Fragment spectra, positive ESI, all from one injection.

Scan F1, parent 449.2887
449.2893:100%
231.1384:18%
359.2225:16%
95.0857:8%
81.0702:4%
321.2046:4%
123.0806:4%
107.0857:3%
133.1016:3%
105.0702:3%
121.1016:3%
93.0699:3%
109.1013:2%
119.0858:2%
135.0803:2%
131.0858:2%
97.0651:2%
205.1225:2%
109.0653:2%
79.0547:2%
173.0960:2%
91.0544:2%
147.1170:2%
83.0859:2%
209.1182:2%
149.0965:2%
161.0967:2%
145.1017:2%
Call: Fragments with one fitting formula: 149.0965 C10H13O+, 147.1170 C11H15+, 145.1017 C11H13+, 135.0803 C9H11O+, 133.1016 C10H13+, 131.0858 C10H11+, 123.0806 C8H11O+, 121.1016 C9H13+, 119.0858 C9H11+, 109.1013 C8H13+, 109.0653 C7H9O+, 107.0857 C8H11+, 105.0702 C8H9+, 97.0651 C6H9O+, 95.0857 C7H11+, 93.0699 C7H9+, 91.0544 C7H7+, 83.0859 C6H11+, 81.0702 C6H9+, 79.0547 C6H7+. Elutes at 649 s.

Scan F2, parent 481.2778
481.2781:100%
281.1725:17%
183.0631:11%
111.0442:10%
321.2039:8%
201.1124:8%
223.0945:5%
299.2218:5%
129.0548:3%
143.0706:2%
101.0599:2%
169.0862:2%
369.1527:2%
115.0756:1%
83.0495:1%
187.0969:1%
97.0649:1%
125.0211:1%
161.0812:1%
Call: Fragments with one fitting formula: 143.0706 C7H11O3+, 129.0548 C6H9O3+, 115.0756 C6H11O2+, 111.0442 C6H7O2+, 101.0599 C5H9O2+, 83.0495 C5H7O+. Elutes at 654 s.

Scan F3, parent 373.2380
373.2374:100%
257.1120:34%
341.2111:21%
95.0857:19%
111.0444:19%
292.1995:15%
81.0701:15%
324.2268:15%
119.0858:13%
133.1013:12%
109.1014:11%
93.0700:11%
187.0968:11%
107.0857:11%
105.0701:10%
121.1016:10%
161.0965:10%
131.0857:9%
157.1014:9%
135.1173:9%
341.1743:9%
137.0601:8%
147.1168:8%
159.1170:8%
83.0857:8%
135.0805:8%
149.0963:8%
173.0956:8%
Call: Fragments with one fitting formula: 159.1170 C12H15+, 157.1014 C12H13+, 149.0963 C10H13O+, 147.1168 C11H15+, 137.0601 C8H9O2+, 135.1173 C10H15+, 135.0805 C9H11O+, 133.1013 C10H13+, 131.0857 C10H11+, 121.1016 C9H13+, 119.0858 C9H11+, 111.0444 C6H7O2+, 109.1014 C8H13+, 107.0857 C8H11+, 105.0701 C8H9+, 95.0857 C7H11+, 93.0700 C7H9+, 83.0857 C6H11+, 81.0701 C6H9+. Elutes at 645 s.

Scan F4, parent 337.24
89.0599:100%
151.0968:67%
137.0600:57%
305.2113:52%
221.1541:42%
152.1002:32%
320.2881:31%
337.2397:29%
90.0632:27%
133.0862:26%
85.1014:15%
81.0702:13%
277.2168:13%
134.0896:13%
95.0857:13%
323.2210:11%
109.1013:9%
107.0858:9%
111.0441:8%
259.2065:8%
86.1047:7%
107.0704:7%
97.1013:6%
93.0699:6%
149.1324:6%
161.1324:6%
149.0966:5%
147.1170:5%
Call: Fragments with one fitting formula: 161.1324 C12H17+, 151.0968 C6H15O4+, 149.1324 C11H17+, 147.1170 C11H15+, 137.0600 C8H9O2+, 133.0862 C6H13O3+, 111.0441 C6H7O2+, 109.1013 C8H13+, 107.0858 C8H11+, 107.0704 C4H11O3+, 97.1013 C7H13+, 95.0857 C7H11+, 93.0699 C7H9+, 89.0599 C4H9O2+, 85.1014 C6H13+, 81.0702 C6H9+. Possible markers: 133.0862 (polyethylene glycol unit), 89.0599 (polyethylene glycol unit). Elutes at 655 s.

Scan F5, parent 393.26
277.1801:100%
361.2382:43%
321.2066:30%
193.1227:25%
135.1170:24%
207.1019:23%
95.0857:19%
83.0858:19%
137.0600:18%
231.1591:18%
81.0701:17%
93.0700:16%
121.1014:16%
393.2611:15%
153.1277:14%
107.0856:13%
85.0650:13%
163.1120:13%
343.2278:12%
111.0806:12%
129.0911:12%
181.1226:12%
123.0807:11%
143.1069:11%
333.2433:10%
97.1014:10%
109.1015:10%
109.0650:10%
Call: Fragments with one fitting formula: 163.1120 C11H15O+, 153.1277 C10H17O+, 143.1069 C8H15O2+, 137.0600 C8H9O2+, 135.1170 C10H15+, 129.0911 C7H13O2+, 123.0807 C8H11O+, 121.1014 C9H13+, 111.0806 C7H11O+, 109.1015 C8H13+, 109.0650 C7H9O+, 107.0856 C8H11+, 97.1014 C7H13+, 95.0857 C7H11+, 93.0700 C7H9+, 85.0650 C5H9O+, 83.0858 C6H11+, 81.0701 C6H9+. Elutes at 647 s.

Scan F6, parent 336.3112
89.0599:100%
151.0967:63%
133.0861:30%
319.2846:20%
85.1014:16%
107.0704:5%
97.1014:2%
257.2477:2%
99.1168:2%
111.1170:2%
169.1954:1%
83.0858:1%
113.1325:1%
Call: Fragments with one fitting formula: 151.0967 C6H15O4+, 133.0861 C6H13O3+, 107.0704 C4H11O3+, 89.0599 C4H9O2+, 85.1014 C6H13+. Possible markers: 133.0861 (polyethylene glycol unit), 89.0599 (polyethylene glycol unit). Elutes at 655 s.

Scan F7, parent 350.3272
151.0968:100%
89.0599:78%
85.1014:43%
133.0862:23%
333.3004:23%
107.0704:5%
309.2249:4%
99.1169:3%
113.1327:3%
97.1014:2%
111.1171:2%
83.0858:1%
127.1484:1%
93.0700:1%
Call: Fragments with one fitting formula: 151.0968 C6H15O4+, 133.0862 C6H13O3+, 107.0704 C4H11O3+, 89.0599 C4H9O2+, 85.1014 C6H13+. Possible markers: 133.0862 (polyethylene glycol unit), 89.0599 (polyethylene glycol unit). Elutes at 653 s.

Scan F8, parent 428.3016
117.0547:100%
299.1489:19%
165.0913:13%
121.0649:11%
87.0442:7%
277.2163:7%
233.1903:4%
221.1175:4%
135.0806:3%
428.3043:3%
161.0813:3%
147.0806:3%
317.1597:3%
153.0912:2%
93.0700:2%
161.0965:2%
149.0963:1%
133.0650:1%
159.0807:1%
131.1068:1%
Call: Fragments with one fitting formula: 121.0649 C8H9O+, 117.0547 C5H9O3+, 87.0442 C4H7O2+. Elutes at 646 s.

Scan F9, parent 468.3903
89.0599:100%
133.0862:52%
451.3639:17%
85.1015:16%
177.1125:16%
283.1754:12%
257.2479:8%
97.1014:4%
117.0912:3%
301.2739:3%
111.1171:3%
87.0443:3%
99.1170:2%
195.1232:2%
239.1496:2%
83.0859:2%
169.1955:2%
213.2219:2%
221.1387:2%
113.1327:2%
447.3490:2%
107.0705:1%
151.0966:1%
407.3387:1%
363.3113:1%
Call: Fragments with one fitting formula: 133.0862 C6H13O3+, 89.0599 C4H9O2+, 85.1015 C6H13+. Possible markers: 133.0862 (polyethylene glycol unit), 89.0599 (polyethylene glycol unit). Elutes at 653 s.

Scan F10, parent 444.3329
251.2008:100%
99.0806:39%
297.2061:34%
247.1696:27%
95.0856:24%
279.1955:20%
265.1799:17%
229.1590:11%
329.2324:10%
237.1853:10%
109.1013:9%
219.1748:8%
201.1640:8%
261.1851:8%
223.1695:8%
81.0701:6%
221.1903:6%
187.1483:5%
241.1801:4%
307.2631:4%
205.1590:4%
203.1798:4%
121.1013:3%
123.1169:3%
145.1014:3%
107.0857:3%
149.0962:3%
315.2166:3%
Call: Fragments with one fitting formula: 109.1013 C8H13+, 99.0806 C6H11O+, 95.0856 C7H11+, 81.0701 C6H9+. Elutes at 647 s.

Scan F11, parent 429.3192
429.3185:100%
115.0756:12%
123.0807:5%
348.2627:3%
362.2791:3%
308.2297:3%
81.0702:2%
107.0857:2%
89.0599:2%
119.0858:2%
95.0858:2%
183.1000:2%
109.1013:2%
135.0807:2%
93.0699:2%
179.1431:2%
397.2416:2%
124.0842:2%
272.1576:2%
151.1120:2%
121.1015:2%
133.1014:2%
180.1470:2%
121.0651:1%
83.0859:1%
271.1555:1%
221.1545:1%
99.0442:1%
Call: Fragments with one fitting formula: 151.1120 C10H15O+, 135.0807 C9H11O+, 133.1014 C10H13+, 123.0807 C8H11O+, 121.1015 C9H13+, 121.0651 C8H9O+, 119.0858 C9H11+, 115.0756 C6H11O2+, 109.1013 C8H13+, 107.0857 C8H11+, 99.0442 C5H7O2+, 95.0858 C7H11+, 93.0699 C7H9+, 89.0599 C4H9O2+, 83.0859 C6H11+, 81.0702 C6H9+. Possible markers: 89.0599 (polyethylene glycol unit). Elutes at 655 s.

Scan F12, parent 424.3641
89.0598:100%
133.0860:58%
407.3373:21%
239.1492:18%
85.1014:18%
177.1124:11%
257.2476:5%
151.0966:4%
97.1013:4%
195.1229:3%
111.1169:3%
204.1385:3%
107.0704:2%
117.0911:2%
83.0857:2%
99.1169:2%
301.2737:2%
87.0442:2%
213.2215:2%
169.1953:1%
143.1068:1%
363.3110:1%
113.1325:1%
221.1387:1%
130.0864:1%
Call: Fragments with one fitting formula: 133.0860 C6H13O3+, 89.0598 C4H9O2+, 85.1014 C6H13+. Possible markers: 133.0860 (polyethylene glycol unit), 89.0598 (polyethylene glycol unit). Elutes at 653 s.

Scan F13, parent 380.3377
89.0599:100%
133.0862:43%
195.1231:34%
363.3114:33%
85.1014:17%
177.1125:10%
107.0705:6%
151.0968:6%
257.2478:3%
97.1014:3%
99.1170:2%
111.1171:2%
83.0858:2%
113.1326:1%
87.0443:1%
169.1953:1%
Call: Fragments with one fitting formula: 151.0968 C6H15O4+, 133.0862 C6H13O3+, 107.0705 C4H11O3+, 89.0599 C4H9O2+, 85.1014 C6H13+. Possible markers: 133.0862 (polyethylene glycol unit), 89.0599 (polyethylene glycol unit). Elutes at 654 s.

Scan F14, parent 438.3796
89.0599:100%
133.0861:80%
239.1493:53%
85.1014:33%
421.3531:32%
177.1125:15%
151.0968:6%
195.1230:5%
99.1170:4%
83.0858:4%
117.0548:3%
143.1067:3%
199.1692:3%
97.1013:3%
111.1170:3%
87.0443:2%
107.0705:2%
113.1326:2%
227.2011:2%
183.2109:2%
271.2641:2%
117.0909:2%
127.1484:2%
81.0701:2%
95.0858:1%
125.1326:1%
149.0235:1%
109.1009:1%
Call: Fragments with one fitting formula: 151.0968 C6H15O4+, 133.0861 C6H13O3+, 89.0599 C4H9O2+, 85.1014 C6H13+. Possible markers: 133.0861 (polyethylene glycol unit), 89.0599 (polyethylene glycol unit). Elutes at 655 s.

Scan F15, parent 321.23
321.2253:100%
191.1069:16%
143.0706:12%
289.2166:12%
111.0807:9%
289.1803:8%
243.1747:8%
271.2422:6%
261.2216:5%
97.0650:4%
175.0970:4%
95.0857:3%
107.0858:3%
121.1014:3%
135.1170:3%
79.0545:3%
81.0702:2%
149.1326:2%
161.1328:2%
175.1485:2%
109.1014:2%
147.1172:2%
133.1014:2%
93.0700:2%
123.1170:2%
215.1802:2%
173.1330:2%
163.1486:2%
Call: Fragments with one fitting formula: 173.1330 C13H17+, 163.1486 C12H19+, 161.1328 C12H17+, 149.1326 C11H17+, 147.1172 C11H15+, 135.1170 C10H15+, 133.1014 C10H13+, 123.1170 C9H15+, 121.1014 C9H13+, 111.0807 C7H11O+, 109.1014 C8H13+, 107.0858 C8H11+, 97.0650 C6H9O+, 95.0857 C7H11+, 93.0700 C7H9+, 81.0702 C6H9+, 79.0545 C6H7+. Elutes at 653 s.

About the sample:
Source given for the study: environmental samples
Instrument: Q Exactive
Extract: solid-phase extraction (PPL)
Material: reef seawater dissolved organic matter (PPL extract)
Setting: coral reef, Moorea
Title: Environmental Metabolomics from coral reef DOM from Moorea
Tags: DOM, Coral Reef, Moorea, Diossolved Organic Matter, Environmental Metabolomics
